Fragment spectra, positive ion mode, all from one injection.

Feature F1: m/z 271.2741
strong (>30%): 240.2319 [C15H30NO+ (loss of CH5N)] 271.2741 [precursor]
medium (5-30%): 241.2353 254.2476 [C16H32NO+ (loss of NH3)]
weak (<5%): 72.0808 95.0854 183.1741
-> [M+H]+ of C16H34N2O; a weak lead is N-[3-(methylamino)propyl]dodecanamide, CCCCCCCCCCCC(=O)NCCCNC or something close to it. Confidence 0.67. RT = 5.1 min.
Chance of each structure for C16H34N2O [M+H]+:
N-[3-(methylamino)propyl]dodecanamide, CCCCCCCCCCCC(=O)NCCCNC: 67%
other: 33%

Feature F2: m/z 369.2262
strong (>30%): 67.0543 [C5H7+] 87.0440 [C4H7O2+] 95.0854 [C7H11+] 109.1011 [C8H13+] 121.0647 [C8H9O+] 177.1272 [C12H17O+] 207.1014 [C12H15O3+] 369.2270 [precursor]
medium (5-30%): 81.0699 [C6H9+] 83.0854 [C6H11+] 89.0596 [C4H9O2+] 93.0698 [C7H9+] 111.0804 [C7H11O+] 159.1017 [C8H15O3+] 163.0752 [C10H11O2+] 167.1066 [C10H15O2+] 173.1174 [C9H17O3+] 263.1638 [C16H23O3+]
-> [M+H]+ of C20H32O6; best candidate, uncertain: Cc1cc(CCC(=O)OCCOCCOCCO)cc(C(C)(C)C)c1O. This scan alone may not settle the call. Confidence 0.51. RT = 5.2 min.
Chance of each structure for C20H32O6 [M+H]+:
Cc1cc(CCC(=O)OCCOCCOCCO)cc(C(C)(C)C)c1O: 51%
other: 49%

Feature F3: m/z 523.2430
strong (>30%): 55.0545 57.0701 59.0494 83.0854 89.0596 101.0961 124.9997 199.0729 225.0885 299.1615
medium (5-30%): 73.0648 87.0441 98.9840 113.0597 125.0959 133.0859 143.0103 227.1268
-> Low-mass fragments fit 125.0959 C8H13O+, 113.0597 C6H9O2+, 101.0961 C6H13O+, 89.0596 C4H9O2+, 87.0441 C4H7O2+, 83.0854 C6H11+, 73.0648 C4H9O+, 59.0494 C3H7O+, 57.0701 C4H9+, 55.0545 C4H7+. Commonly read as 89.0596 (polyethylene glycol unit), though other structures fit. Candidate ion formulas, none certain: C20H45O11P2+ (100% of fragment height). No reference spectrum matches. RT = 5.2 min

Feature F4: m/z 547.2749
strong (>30%): 89.0596 [C4H9O2+] 111.0439 [C6H7O2+] 129.0544 [C6H9O3+] 147.0650 [C6H11O4+] 201.1119 [C10H17O4+]
medium (5-30%): 55.0540 [C4H7+] 59.0488 [C3H7O+] 87.0440 [C4H7O2+] 97.1011 [C7H13+] 101.0596 [C5H9O2+] 125.0960 [C8H13O+] 133.0858 183.1014 [C10H15O3+] 189.1117 [C9H17O4+] 227.1273 [C12H19O4+] 255.1585 [C14H23O4+] 329.1587 [C16H25O7+] 401.2164 [C20H33O8+]
-> C26H43O12+; most likely C26H42O12 as [M+H]+. No structure assigned. Likely class: Carboxylic acids and derivatives. This scan alone may not settle the call. Confidence 0.80. RT = 5.2 min.
Chance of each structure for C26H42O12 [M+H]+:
O=C(O)CCCCC(=O)OCCCCOC(=O)CCCCC(=O)OCCCCOC(=O)CCCCC(=O)O (in silico): 12%
other: 88%

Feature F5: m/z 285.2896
strong (>30%): 240.2319 [C15H30NO+ (loss of C2H7N)] 285.2898 [precursor]
medium (5-30%): 241.2352
weak (<5%): 86.0963 183.1742
-> Likely N-[3-(Dimethylamino)propyl]dodecanamide, CCCCCCCCCCCC(=O)NCCCN(C)C or a close isomer (C17H36N2O, [M+H]+). Likely class: Fatty Acyls. Confidence 0.90. RT = 5.2 min.
Chance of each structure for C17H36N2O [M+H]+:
N-[3-(Dimethylamino)propyl]dodecanamide, CCCCCCCCCCCC(=O)NCCCN(C)C: 90%
other: 10%

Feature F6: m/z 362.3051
strong (>30%): 91.0542 [C7H7+] 362.3053 [precursor]
medium (5-30%): 58.0654 [C3H8N+] 270.2426 [C16H32NO2+ (loss of C7H8)]
weak (<5%): 81.0698 83.0856 89.0597 92.0575 95.0855 107.0855 109.1012 121.1009 167.0703 271.2460 326.3040
-> [M]+ of C23H40NO2; a weak lead is C[N+](C)(CCCCCCCCCCCCCC(=O)O)Cc1ccccc1 or something close to it. Likely class: Benzene and substituted derivatives. Confidence 0.63. RT = 5.2 min.
Chance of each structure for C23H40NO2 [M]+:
C[N+](C)(CCCCCCCCCCCCCC(=O)O)Cc1ccccc1: 63%
other: 37%

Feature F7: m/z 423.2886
strong (>30%): 240.2319 [C15H30NO+]
medium (5-30%): 241.2353 423.2880 [precursor]
-> Likely CCCCCCCCCCCC(=O)NCCC[N+](C)(C)CC(O)CS(=O)(=O)[O-] or a close isomer (C20H42N2O5S, [M+H]+). Likely class: Fatty Acyls. Confidence 0.77. RT = 5.1 min.
Chance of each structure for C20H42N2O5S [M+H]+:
CCCCCCCCCCCC(=O)NCCC[N+](C)(C)CC(O)CS(=O)(=O)[O-]: 77%
other: 23%

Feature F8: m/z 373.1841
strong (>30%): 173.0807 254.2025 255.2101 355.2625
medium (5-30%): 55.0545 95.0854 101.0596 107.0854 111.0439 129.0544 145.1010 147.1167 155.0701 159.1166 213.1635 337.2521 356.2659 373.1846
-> Tentative composition C18H29O8+. This scan alone may not settle the call. Much of the strong signal is not assigned to this ion. RT = 5.1 min

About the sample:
Source given for the study: built environment
MS platform: Q Exactive
This injection: method: C18 positive ESI Q Exactive Plus; setting: research building; surface location: elevatorFloor; extract: 50% ethanol; material: linoleum surface swab
Project: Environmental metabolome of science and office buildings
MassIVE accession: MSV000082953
